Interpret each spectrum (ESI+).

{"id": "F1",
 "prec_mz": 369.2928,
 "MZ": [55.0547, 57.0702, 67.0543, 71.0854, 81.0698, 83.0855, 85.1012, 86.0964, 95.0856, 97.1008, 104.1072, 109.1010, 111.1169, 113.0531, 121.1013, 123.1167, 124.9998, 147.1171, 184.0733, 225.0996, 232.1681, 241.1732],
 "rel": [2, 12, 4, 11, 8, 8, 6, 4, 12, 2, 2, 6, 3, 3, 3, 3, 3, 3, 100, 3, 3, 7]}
Low-mass fragments fit 109.1010 C8H13+, 95.0856 C7H11+, 85.1012 C6H13+, 83.0855 C6H11+, 81.0698 C6H9+, 71.0854 C5H11+, 57.0702 C4H9+. Retention time: 14.8 min.

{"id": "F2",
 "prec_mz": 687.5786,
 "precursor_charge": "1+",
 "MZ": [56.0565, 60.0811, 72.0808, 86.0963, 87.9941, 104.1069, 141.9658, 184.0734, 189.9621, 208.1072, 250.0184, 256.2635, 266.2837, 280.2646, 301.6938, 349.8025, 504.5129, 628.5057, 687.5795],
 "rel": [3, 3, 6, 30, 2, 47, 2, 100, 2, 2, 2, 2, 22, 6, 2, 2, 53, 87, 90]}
Precursor loses C3H9N to 628.5057. Main product ions: 628.5057 C36H71NO5P+, 504.5129 C34H66NO+, 184.0734 C5H15NO4P+. Likely the lipid SM 34:0;O2 (C39H81N2O6P, [M+H-H2O]+). (p = 0.83). Retention time: 14.9 min.

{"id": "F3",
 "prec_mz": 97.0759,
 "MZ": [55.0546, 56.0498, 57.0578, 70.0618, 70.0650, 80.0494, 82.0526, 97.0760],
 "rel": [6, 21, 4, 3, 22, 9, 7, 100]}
Precursor loses NH3 to 80.0494, HCN to 70.0650. Ion formula C5H9N2+; adduct and structure open. A better scan would help confirm this. (p = 0.98). Retention time: 14.9 min.

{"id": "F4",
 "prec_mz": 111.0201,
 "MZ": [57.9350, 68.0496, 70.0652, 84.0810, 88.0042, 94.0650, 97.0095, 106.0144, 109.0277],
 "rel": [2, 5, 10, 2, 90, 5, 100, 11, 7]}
Unassigned. Retention time: 15.9 min.

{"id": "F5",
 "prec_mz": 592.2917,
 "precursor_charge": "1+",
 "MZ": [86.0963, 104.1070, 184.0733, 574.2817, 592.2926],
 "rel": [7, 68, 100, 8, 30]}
Low-mass fragments fit 104.1070 C5H14NO+, 86.0963 C5H12N+. Ranked ion formulas (unconfirmed): C34H42NO8+ 0.48; C29H47NNaO8S+ 0.17. Retention time: 15.9 min.

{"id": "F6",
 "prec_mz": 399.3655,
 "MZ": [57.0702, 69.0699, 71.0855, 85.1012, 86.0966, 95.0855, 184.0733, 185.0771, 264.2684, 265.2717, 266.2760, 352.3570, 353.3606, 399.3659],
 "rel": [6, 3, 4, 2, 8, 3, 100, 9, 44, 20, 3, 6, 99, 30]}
Precursor loses CH2O2 to 353.3606. Low-mass fragments fit 86.0966 C5H12N+, 57.0702 C4H9+. Retention time: 15.9 min.

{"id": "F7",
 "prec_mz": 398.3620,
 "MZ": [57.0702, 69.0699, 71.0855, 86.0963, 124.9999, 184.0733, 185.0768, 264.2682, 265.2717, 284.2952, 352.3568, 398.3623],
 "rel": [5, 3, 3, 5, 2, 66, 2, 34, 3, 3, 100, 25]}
Precursor loses CH2O2 to 352.3568. Low-mass fragments fit 86.0963 C5H12N+. Retention time: 16.0 min.

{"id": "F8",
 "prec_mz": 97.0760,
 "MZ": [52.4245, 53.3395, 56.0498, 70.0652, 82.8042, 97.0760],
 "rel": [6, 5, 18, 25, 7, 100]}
Precursor loses HCN to 70.0652. Main product ions: 70.0652 C4H8N+, 56.0498 C3H6N+. Ion formula C5H9N2+; adduct and structure open. (p = 1.00). Retention time: 16.4 min.

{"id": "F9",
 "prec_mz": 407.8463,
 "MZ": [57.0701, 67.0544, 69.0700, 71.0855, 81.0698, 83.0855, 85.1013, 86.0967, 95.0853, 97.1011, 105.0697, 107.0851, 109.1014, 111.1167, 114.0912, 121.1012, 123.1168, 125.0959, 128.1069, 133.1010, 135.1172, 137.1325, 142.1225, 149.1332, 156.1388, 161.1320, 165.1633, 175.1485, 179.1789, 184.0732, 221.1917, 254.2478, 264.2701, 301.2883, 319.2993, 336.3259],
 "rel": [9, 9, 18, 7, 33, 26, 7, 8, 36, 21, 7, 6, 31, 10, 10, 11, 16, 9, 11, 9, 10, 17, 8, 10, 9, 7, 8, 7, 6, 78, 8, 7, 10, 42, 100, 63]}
Low-mass fragments fit 137.1325 C10H17+, 123.1168 C9H15+, 109.1014 C8H13+, 97.1011 C7H13+, 95.0853 C7H11+, 83.0855 C6H11+, 81.0698 C6H9+, 69.0700 C5H9+. Retention time: 17.5 min.

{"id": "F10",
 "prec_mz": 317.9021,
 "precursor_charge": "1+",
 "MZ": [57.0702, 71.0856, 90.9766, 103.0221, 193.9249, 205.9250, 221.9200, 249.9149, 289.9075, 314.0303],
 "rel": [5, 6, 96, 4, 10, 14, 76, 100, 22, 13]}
Likely inorganic or metal-containing ion. (p = 0.80). Retention time: 18.0 min.

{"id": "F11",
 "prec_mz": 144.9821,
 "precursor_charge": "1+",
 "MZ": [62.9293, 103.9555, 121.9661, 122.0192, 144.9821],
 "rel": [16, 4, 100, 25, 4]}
Likely inorganic or metal-containing ion. (p = 0.80). Retention time: 18.0 min.

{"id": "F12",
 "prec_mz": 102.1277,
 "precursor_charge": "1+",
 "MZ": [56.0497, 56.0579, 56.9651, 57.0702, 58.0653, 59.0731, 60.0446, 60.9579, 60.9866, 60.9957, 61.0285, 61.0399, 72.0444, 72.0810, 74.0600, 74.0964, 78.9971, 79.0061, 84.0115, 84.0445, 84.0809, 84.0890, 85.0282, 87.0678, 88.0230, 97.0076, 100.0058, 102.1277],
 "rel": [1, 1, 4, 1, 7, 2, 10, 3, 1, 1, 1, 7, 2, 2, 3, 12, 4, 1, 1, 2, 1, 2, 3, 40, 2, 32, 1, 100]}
Precursor loses C2H4 to 74.0964. Assigned ions: 74.0964 C4H12N+, 72.0810 C4H10N+, 58.0653 C3H8N+. Ion C6H16N+, likely [M+H]+ of C6H15N; structure open. Retention time: 18.9 min.

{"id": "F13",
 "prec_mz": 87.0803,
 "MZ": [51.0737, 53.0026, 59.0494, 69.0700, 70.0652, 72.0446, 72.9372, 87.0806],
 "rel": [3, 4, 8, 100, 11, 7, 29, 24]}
Precursor loses H2O to 69.0700. Low-mass fragments fit 69.0700 C5H9+, 59.0494 C3H7O+. Retention time: 19.9 min.

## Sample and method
Source: Homo sapiens
Material: serum (reference material SRM 971)
Method: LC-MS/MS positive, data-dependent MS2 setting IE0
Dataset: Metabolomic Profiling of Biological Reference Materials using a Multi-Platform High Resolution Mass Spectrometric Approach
Keywords: Metabolomics, Biofluid
